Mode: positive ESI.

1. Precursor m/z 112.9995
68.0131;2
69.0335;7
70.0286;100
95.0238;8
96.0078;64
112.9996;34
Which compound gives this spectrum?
Unknown. RT = 0.3 min

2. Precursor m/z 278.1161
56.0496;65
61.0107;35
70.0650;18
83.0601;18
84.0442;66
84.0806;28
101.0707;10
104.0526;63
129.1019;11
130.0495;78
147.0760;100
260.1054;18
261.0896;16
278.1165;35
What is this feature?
Tentatively H-Met-Gln-OH, CSCCC(N)C(=O)NC(CCC(N)=O)C(=O)O or a related isomer (C10H19N3O4S, [M+H]+). Likely class: Carboxylic acids and derivatives. RT = 0.3 min.
Annotated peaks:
  56.0496 C3H6N+
  61.0107 C2H5S+
  70.0650 C4H8N+
  83.0601 C4H7N2+
  84.0442 C4H6NO+
  84.0806 C5H10N+
  101.0707 C4H9N2O+
  104.0526 C4H10NS+
  129.1019 C6H13N2O+
  130.0495 C5H8NO3+
  147.0760 C5H11N2O3+
  260.1054 C10H18N3O3S+ (loss of H2O)
  261.0896 C10H17N2O4S+ (loss of NH3)
  278.1165 precursor
Chance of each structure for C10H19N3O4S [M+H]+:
  H-Met-Gln-OH, CSCCC(N)C(=O)NC(CCC(N)=O)C(=O)O (61%)
  not listed (39%)

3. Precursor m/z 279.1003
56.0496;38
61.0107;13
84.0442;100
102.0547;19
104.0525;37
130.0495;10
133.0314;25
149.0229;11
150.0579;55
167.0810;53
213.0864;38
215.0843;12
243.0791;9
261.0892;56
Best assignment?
Tentatively Glu-Met, CSCCC(NC(=O)C(N)CCC(=O)O)C(=O)O or a related isomer (C10H18N2O5S, [M+H]+). Likely class: Carboxylic acids and derivatives. RT = 0.4 min.
Annotated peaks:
  56.0496 C3H6N+
  61.0107 C2H5S+
  84.0442 C4H6NO+
  102.0547 C4H8NO2+
  104.0525 C4H10NS+
  130.0495 C5H8NO3+
  133.0314 C5H9O2S+
  149.0229 C8H5O3+
  150.0579 C5H12NO2S+
  167.0810 C8H11N2O2+
  213.0864 C9H13N2O4+ (loss of CH6OS)
  215.0843 C9H15N2O2S+ (loss of CH2O2 + H2O)
  243.0791 C10H15N2O3S+ (loss of 2 H2O)
  261.0892 C10H17N2O4S+ (loss of H2O)
Chance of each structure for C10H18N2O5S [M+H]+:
  Glu-Met, CSCCC(NC(=O)C(N)CCC(=O)O)C(=O)O (54%)
  gamma-Glutamylmethionine, CSCCC(NC(=O)CCC(N)C(=O)O)C(=O)O (5%)
  not listed (41%)

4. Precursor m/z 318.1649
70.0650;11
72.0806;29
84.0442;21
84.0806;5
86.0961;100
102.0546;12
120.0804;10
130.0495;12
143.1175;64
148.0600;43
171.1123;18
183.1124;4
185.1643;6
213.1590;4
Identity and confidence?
Tentatively Leu-Gly-Glu, CC(C)CC(N)C(=O)NCC(=O)NC(CCC(=O)O)C(=O)O or a related isomer (C13H23N3O6, [M+H]+). Likely class: Polypeptides. RT = 0.7 min.
Annotated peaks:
  70.0650 C4H8N+
  72.0806 C4H10N+
  84.0442 C4H6NO+
  84.0806 C5H10N+
  86.0961 C5H12N+
  102.0546 C4H8NO2+
  120.0804 C8H10N+
  130.0495 C5H8NO3+
  143.1175 C7H15N2O+
  148.0600 C5H10NO4+
  171.1123 C8H15N2O2+
  183.1124 C9H15N2O2+
  185.1643 C10H21N2O+

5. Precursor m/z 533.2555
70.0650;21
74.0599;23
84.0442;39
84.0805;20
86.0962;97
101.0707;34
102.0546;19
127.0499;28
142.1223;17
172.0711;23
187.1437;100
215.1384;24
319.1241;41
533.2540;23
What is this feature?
C21H37N6O10+; most likely C21H36N6O10 as [M+H]+. No structure assigned. RT = 0.7 min.
Annotated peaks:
  70.0650 C4H8N+
  74.0599 C3H8NO+
  84.0442 C4H6NO+
  84.0805 C5H10N+
  86.0962 C5H12N+
  101.0707 C4H9N2O+
  102.0546 C4H8NO2+
  127.0499 C5H7N2O2+
  142.1223 C8H16NO+
  172.0711 C6H10N3O3+
  187.1437 C9H19N2O2+
  215.1384 C10H19N2O3+
  319.1241 C11H19N4O7+
  533.2540 precursor

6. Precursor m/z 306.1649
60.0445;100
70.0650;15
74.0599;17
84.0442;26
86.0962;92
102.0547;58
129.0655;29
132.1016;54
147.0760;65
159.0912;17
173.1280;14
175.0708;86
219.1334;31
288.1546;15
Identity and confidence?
Tentatively Ser-Ser-Ile, CCC(C)C(NC(=O)C(CO)NC(=O)C(N)CO)C(=O)O or a related isomer (C12H23N3O6, [M+H]+). Likely class: Polypeptides. RT = 0.7 min.
Annotated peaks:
  60.0445 C2H6NO+
  70.0650 C4H8N+
  74.0599 C3H8NO+
  84.0442 C4H6NO+
  86.0962 C5H12N+
  102.0547 C4H8NO2+
  129.0655 C5H9N2O2+
  132.1016 C6H14NO2+
  147.0760 C5H11N2O3+
  159.0912 C10H11N2+
  173.1280 C8H17N2O2+
  175.0708 C6H11N2O4+
  219.1334 C9H19N2O4+ (loss of C3H5NO2)
  288.1546 C12H22N3O5+ (loss of H2O)
Chance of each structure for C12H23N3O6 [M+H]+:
  Ser-Ser-Leu, CC(C)CC(NC(=O)C(CO)NC(=O)C(N)CO)C(=O)O (30%)
  Ser-Ser-Ile, CCC(C)C(NC(=O)C(CO)NC(=O)C(N)CO)C(=O)O (17%)
  not listed (53%)

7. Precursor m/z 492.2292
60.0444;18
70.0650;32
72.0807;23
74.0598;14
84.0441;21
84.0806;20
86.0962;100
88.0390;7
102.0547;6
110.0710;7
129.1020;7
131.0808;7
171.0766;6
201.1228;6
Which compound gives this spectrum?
Ranked ion formulas (unconfirmed): C19H34N5O10+, score 0.09. Small ions: 171.0766 C7H11N2O3+, 131.0808 C5H11N2O2+, 129.1020 C6H13N2O+, 110.0710 C5H8N3+, 102.0547 C4H8NO2+, 88.0390 C3H6NO2+, 86.0962 C5H12N+, 84.0806 C5H10N+, 84.0441 C4H6NO+, 74.0598 C3H8NO+, 72.0807 C4H10N+, 70.0650 C4H8N+, 60.0444 C2H6NO+. Commonly read as 86.0962 (leucine or isoleucine immonium), 84.0806 (lysine or pipecolate immonium), 84.0441 (glutamate or glutamine fragment), though other structures fit. RT = 0.8 min

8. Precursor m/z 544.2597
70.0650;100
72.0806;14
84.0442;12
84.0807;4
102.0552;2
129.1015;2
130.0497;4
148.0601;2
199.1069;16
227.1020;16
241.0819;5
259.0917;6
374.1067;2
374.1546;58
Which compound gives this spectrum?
Tentatively CC(NC(=O)C(N)C(C)C)C(=O)N1CCCC1C(=O)NC(CCC(=O)O)C(=O)NC(CCC(=O)O)C(=O)O or a related isomer (C23H37N5O10, [M+H]+). Likely class: Polypeptides. RT = 1.0 min.
Annotated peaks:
  70.0650 C4H8N+
  72.0806 C4H10N+
  84.0442 C4H6NO+
  84.0807 C5H10N+
  130.0497 C5H8NO3+
  199.1069 C9H15N2O3+
  227.1020 C10H15N2O4+
  241.0819 C10H13N2O5+
  259.0917 C10H15N2O6+
  374.1546 C15H24N3O8+
Chance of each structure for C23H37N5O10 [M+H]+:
  CC(NC(=O)C(N)C(C)C)C(=O)N1CCCC1C(=O)NC(CCC(=O)O)C(=O)NC(CCC(=O)O)C(=O)O (62%)
  CC(N)C(=O)NC(C(=O)N1CCCC1C(=O)NC(CCC(=O)O)C(=O)NC(CCC(=O)O)C(=O)O)C(C)C (in silico) (5%)
  not listed (33%)

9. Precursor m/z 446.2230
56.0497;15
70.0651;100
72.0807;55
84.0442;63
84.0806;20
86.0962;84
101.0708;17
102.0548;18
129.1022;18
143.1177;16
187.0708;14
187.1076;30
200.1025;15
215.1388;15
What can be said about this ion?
C18H32N5O8+; most likely C18H31N5O8 as [M+H]+. No structure assigned. RT = 1.3 min.
Annotated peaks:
  56.0497 C3H6N+
  70.0651 C4H8N+
  72.0807 C4H10N+
  84.0442 C4H6NO+
  84.0806 C5H10N+
  86.0962 C5H12N+
  101.0708 C4H9N2O+
  102.0548 C4H8NO2+
  129.1022 C6H13N2O+
  143.1177 C7H15N2O+
  187.0708 C7H11N2O4+
  187.1076 C8H15N2O3+
  200.1025 C8H14N3O3+
  215.1388 C10H19N2O3+

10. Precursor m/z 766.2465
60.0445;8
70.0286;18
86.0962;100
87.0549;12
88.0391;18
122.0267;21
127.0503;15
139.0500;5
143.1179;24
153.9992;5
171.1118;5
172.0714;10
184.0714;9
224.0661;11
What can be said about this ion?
Ion formula probably C27H44N9O13S2+. RT = 1.7 min.
Annotated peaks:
  60.0445 C2H6NO+
  70.0286 C3H4NO+
  86.0962 C5H12N+
  87.0549 C3H7N2O+
  88.0391 C3H6NO2+
  122.0267 C3H8NO2S+
  127.0503 C5H7N2O2+
  139.0500 C6H7N2O2+
  143.1179 C7H15N2O+
  171.1118 C8H15N2O2+
  172.0714 C6H10N3O3+
  184.0714 C7H10N3O3+

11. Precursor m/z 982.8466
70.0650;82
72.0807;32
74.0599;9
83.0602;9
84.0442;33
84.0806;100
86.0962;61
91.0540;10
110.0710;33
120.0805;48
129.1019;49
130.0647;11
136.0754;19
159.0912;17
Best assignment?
Small ions: 159.0912 C10H11N2+, 136.0754 C8H10NO+, 130.0647 C9H8N+, 129.1019 C6H13N2O+, 120.0805 C8H10N+, 110.0710 C5H8N3+, 91.0540 C7H7+, 86.0962 C5H12N+, 84.0806 C5H10N+, 84.0442 C4H6NO+, 83.0602 C4H7N2+, 74.0599 C3H8NO+, 72.0807 C4H10N+, 70.0650 C4H8N+. Commonly read as 159.0912 (tryptophan immonium), 136.0754 (tyrosine immonium), 120.0805 (phenylalanine immonium), though other structures fit. RT = 2.5 min

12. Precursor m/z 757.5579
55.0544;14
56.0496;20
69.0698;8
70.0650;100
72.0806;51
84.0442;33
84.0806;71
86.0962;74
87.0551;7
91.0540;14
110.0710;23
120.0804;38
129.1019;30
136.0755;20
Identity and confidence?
Small ions: 136.0755 C8H10NO+, 129.1019 C6H13N2O+, 120.0804 C8H10N+, 110.0710 C5H8N3+, 91.0540 C7H7+, 87.0551 C3H7N2O+, 86.0962 C5H12N+, 84.0806 C5H10N+, 84.0442 C4H6NO+, 72.0806 C4H10N+, 70.0650 C4H8N+, 69.0698 C5H9+, 56.0496 C3H6N+, 55.0544 C4H7+. Commonly read as 136.0755 (tyrosine immonium), 120.0804 (phenylalanine immonium), 110.0710 (histidine immonium), though other structures fit. RT = 2.5 min

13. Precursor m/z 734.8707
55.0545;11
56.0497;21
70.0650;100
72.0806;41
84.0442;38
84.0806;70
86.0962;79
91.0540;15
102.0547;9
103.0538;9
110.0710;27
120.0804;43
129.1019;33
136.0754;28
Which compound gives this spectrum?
Small ions: 136.0754 C8H10NO+, 129.1019 C6H13N2O+, 120.0804 C8H10N+, 110.0710 C5H8N3+, 103.0538 C8H7+, 102.0547 C4H8NO2+, 91.0540 C7H7+, 86.0962 C5H12N+, 84.0806 C5H10N+, 84.0442 C4H6NO+, 72.0806 C4H10N+, 70.0650 C4H8N+, 56.0497 C3H6N+, 55.0545 C4H7+. Commonly read as 136.0754 (tyrosine immonium), 120.0804 (phenylalanine immonium), 110.0710 (histidine immonium), though other structures fit. RT = 2.6 min

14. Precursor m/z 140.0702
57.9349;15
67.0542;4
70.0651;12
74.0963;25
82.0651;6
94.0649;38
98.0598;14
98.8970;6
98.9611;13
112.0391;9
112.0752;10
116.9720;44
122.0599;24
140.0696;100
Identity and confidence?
Ion formula C7H10NO2+; adduct and structure open. RT = 2.6 min.
Annotated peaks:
  67.0542 C5H7+ (loss of C2H3NO2)
  70.0651 C4H8N+ (loss of C3H2O2)
  82.0651 C5H8N+ (loss of C2H2O2)
  94.0649 C6H8N+ (loss of CH2O2)
  98.0598 C5H8NO+ (loss of C2H2O)
  112.0391 C5H6NO2+ (loss of C2H4)
  112.0752 C6H10NO+ (loss of CO)
  122.0599 C7H8NO+ (loss of H2O)
  140.0696 precursor

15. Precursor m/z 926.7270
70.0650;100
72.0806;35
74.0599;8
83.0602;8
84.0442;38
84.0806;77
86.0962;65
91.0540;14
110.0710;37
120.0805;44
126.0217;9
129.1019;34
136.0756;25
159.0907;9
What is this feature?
Small ions: 159.0907 C10H11N2+, 136.0756 C8H10NO+, 129.1019 C6H13N2O+, 120.0805 C8H10N+, 110.0710 C5H8N3+, 91.0540 C7H7+, 86.0962 C5H12N+, 84.0806 C5H10N+, 84.0442 C4H6NO+, 83.0602 C4H7N2+, 74.0599 C3H8NO+, 72.0806 C4H10N+, 70.0650 C4H8N+. Commonly read as 136.0756 (tyrosine immonium), 120.0805 (phenylalanine immonium), 110.0710 (histidine immonium), though other structures fit. RT = 2.7 min

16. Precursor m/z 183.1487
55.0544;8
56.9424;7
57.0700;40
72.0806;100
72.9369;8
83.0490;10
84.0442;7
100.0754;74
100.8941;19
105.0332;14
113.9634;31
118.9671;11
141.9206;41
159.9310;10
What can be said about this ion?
Ion formula probably C10H19N2O+. The call may need more than this one scan. RT = 2.9 min.
Annotated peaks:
  55.0544 C4H7+
  57.0700 C4H9+
  72.0806 C4H10N+
  83.0490 C5H7O+
  84.0442 C4H6NO+ (loss of C6H13N)
  100.0754 C5H10NO+ (loss of C5H9N)

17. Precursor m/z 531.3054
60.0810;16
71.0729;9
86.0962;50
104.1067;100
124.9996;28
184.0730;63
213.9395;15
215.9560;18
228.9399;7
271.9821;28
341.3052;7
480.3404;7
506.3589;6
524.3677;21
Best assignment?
Small ions: 104.1067 C5H14NO+, 86.0962 C5H12N+, 60.0810 C3H10N+. Commonly read as 104.1067 (choline), though other structures fit. RT = 3.0 min

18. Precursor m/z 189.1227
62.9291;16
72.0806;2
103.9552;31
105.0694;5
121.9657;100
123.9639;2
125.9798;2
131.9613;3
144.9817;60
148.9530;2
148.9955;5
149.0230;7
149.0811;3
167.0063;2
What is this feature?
Ion formula probably C8H17N2O3+. Much of the strong signal is not assigned to this ion. RT = 3.5 min

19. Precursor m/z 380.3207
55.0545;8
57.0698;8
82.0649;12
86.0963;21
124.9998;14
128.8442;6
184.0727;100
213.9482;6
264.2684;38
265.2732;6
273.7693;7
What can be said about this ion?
Small ions: 86.0963 C5H12N+, 82.0649 C5H8N+, 57.0698 C4H9+, 55.0545 C4H7+. RT = 3.8 min

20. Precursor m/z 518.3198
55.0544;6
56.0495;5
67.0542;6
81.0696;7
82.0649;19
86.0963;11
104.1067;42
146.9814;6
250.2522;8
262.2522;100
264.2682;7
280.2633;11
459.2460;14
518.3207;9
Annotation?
Tentatively the lipid LPC 16:0 (C24H50NO7P, [M+Na]+). RT = 4.0 min.
Annotated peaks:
  55.0544 C4H7+
  56.0495 C3H6N+
  67.0542 C5H7+
  81.0696 C6H9+
  82.0649 C5H8N+
  86.0963 C5H12N+
  104.1067 C5H14NO+
  146.9814 C2H5NaO4P+
  250.2522 C17H32N+
  262.2522 C18H32N+
  264.2682 C18H34N+
  280.2633 C18H34NO+
  459.2460 C21H41NaO7P+ (loss of C3H9N)
  518.3207 precursor

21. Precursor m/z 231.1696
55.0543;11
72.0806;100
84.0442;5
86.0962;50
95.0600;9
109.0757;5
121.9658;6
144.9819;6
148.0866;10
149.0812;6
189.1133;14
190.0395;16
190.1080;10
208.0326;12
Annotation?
C11H23N2O3+; most likely C11H22N2O3 as [M+H]+. No structure assigned. Likely class: Carboxylic acids and derivatives. RT = 4.0 min.
Annotated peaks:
  55.0543 C4H7+
  72.0806 C4H10N+
  84.0442 C4H6NO+
  86.0962 C5H12N+
  95.0600 C5H7N2+
  109.0757 C6H9N2+
Chance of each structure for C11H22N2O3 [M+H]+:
  Valylleucine, CC(C)CC(NC(=O)C(N)C(C)C)C(=O)O (15%)
  not listed (85%)

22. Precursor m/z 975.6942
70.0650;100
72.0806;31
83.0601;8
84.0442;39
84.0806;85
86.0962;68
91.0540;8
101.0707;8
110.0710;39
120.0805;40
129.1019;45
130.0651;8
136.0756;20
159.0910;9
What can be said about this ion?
Small ions: 159.0910 C10H11N2+, 136.0756 C8H10NO+, 130.0651 C9H8N+, 129.1019 C6H13N2O+, 120.0805 C8H10N+, 110.0710 C5H8N3+, 101.0707 C4H9N2O+, 91.0540 C7H7+, 86.0962 C5H12N+, 84.0806 C5H10N+, 84.0442 C4H6NO+, 83.0601 C4H7N2+, 72.0806 C4H10N+, 70.0650 C4H8N+. Commonly read as 136.0756 (tyrosine immonium), 120.0805 (phenylalanine immonium), 110.0710 (histidine immonium), though other structures fit. RT = 5.8 min

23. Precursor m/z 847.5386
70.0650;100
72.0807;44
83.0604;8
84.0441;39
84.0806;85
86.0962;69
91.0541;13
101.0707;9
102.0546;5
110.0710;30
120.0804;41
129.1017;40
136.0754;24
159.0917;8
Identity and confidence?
Small ions: 159.0917 C10H11N2+, 136.0754 C8H10NO+, 129.1017 C6H13N2O+, 120.0804 C8H10N+, 110.0710 C5H8N3+, 101.0707 C4H9N2O+, 91.0541 C7H7+, 86.0962 C5H12N+, 84.0806 C5H10N+, 84.0441 C4H6NO+, 83.0604 C4H7N2+, 72.0807 C4H10N+, 70.0650 C4H8N+. Commonly read as 136.0754 (tyrosine immonium), 120.0804 (phenylalanine immonium), 110.0710 (histidine immonium), though other structures fit. RT = 5.8 min

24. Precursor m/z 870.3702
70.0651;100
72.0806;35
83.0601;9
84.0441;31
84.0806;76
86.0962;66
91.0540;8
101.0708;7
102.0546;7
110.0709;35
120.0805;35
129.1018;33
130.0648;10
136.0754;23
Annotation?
Small ions: 136.0754 C8H10NO+, 130.0648 C9H8N+, 129.1018 C6H13N2O+, 120.0805 C8H10N+, 110.0709 C5H8N3+, 102.0546 C4H8NO2+, 101.0708 C4H9N2O+, 91.0540 C7H7+, 86.0962 C5H12N+, 84.0806 C5H10N+, 84.0441 C4H6NO+, 83.0601 C4H7N2+, 72.0806 C4H10N+, 70.0651 C4H8N+. Commonly read as 136.0754 (tyrosine immonium), 120.0805 (phenylalanine immonium), 110.0709 (histidine immonium), though other structures fit. RT = 5.9 min

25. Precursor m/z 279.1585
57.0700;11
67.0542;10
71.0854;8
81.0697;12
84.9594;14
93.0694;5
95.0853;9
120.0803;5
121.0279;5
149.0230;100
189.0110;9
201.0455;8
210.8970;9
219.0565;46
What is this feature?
Tentatively Dibutyl phthalate, CCCCOC(=O)c1ccccc1C(=O)OCCCC or a related isomer (C16H22O4, [M+H]+). Likely class: Benzene and substituted derivatives. RT = 5.9 min.
Annotated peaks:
  57.0700 C4H9+
  67.0542 C5H7+
  71.0854 C5H11+
  81.0697 C6H9+
  93.0694 C7H9+
  95.0853 C7H11+
  121.0279 C7H5O2+
  149.0230 C8H5O3+
Chance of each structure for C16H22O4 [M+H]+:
  Octyl hydrogen phthalate, CCCCCCCCOC(=O)c1ccccc1C(=O)O (11%)
  Diisobutyl phthalate, CC(C)COC(=O)c1ccccc1C(=O)OCC(C)C (8%)
  Dibutyl phthalate, CCCCOC(=O)c1ccccc1C(=O)OCCCC (7%)
  2-O-pentyl 1-O-propyl benzene-1,2-dicarboxylate, CCCCCOC(=O)c1ccccc1C(=O)OCCC (in silico) (3%)
  not listed (71%)

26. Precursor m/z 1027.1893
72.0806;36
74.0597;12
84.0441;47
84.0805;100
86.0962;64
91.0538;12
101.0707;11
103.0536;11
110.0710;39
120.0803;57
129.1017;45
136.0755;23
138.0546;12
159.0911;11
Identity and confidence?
Small ions: 159.0911 C10H11N2+, 138.0546 C7H8NO2+, 136.0755 C8H10NO+, 129.1017 C6H13N2O+, 120.0803 C8H10N+, 110.0710 C5H8N3+, 103.0536 C8H7+, 101.0707 C4H9N2O+, 91.0538 C7H7+, 86.0962 C5H12N+, 84.0805 C5H10N+, 84.0441 C4H6NO+, 74.0597 C3H8NO+, 72.0806 C4H10N+. Commonly read as 136.0755 (tyrosine immonium), 120.0803 (phenylalanine immonium), 110.0710 (histidine immonium), though other structures fit. RT = 5.9 min

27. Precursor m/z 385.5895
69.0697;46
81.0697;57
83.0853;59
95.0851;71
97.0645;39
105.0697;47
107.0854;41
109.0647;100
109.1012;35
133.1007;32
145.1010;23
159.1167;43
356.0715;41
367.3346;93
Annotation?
Small ions: 159.1167 C12H15+, 145.1010 C11H13+, 133.1007 C10H13+, 109.1012 C8H13+, 109.0647 C7H9O+, 107.0854 C8H11+, 105.0697 C8H9+, 97.0645 C6H9O+, 95.0851 C7H11+, 83.0853 C6H11+, 81.0697 C6H9+, 69.0697 C5H9+. RT = 6.0 min

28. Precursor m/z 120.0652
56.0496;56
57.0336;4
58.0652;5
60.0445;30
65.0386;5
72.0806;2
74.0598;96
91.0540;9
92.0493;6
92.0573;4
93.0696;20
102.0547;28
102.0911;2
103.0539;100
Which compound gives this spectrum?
C4H10NO3+; most likely C4H9NO3 as [M+H]+. No structure assigned. Likely class: Carboxylic acids and derivatives. RT = 6.0 min.
Annotated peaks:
  56.0496 C3H6N+ (loss of CH2O2 + H2O)
  58.0652 C3H8N+ (loss of CH2O3)
  60.0445 C2H6NO+ (loss of C2H4O2)
  74.0598 C3H8NO+ (loss of CH2O2)
  102.0547 C4H8NO2+ (loss of H2O)
Chance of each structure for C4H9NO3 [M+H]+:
  threonine, CC(O)C(N)C(=O)O (29%)
  O=C(O)CNCCO (7%)
  not listed (64%)

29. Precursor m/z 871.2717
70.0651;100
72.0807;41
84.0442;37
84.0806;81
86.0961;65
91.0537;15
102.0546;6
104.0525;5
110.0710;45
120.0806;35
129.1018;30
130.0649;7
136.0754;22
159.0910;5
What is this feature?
Small ions: 136.0754 C8H10NO+, 130.0649 C9H8N+, 129.1018 C6H13N2O+, 120.0806 C8H10N+, 110.0710 C5H8N3+, 102.0546 C4H8NO2+, 91.0537 C7H7+, 86.0961 C5H12N+, 84.0806 C5H10N+, 84.0442 C4H6NO+, 72.0807 C4H10N+, 70.0651 C4H8N+. Commonly read as 136.0754 (tyrosine immonium), 120.0806 (phenylalanine immonium), 110.0710 (histidine immonium), though other structures fit. RT = 6.0 min

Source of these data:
Source: Mus musculus
Acquired on: Q Exactive
Preparation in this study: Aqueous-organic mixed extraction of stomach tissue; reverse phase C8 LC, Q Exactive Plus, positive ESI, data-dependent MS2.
Material: stomach tissue
Time: 89 days
Method: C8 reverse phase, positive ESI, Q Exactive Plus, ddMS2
Stomach position: left
Health: uninfected
Title: Mice GIMap Stomach Positive
Repository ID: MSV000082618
